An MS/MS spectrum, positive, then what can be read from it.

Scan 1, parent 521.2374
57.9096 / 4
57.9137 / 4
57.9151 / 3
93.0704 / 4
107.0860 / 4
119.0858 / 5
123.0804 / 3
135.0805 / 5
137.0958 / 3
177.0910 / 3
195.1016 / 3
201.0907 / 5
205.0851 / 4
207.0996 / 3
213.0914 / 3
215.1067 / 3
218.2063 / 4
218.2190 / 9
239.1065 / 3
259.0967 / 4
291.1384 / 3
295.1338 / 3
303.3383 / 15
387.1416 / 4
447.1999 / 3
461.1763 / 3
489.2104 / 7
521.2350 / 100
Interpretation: Fragments with one fitting formula: 135.0805 C9H11O+, 123.0804 C8H11O+, 119.0858 C9H11+, 107.0860 C8H11+, 93.0704 C7H9+. No formula scored well. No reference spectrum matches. Observed at 10.8 min.

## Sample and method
Listed for the study as a whole: Synechococcus, environmental samples
Mass spectrometer: Orbitrap QExactive HF
Preparation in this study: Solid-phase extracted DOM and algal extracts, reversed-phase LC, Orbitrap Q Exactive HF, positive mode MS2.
Study design: Interlaboratory comparison of LC-MS/MS analysis of marine dissolved organic matter and algal extracts. Samples include algal extract, a marine DOM mixture, and their mixtures at different ratios, with blanks and QC.
Sample: material: mixture of algal extract and marine DOM
Data set: DOM Interlab-LCMS 2021 - lab15
Tags: DOM, Interlab Study
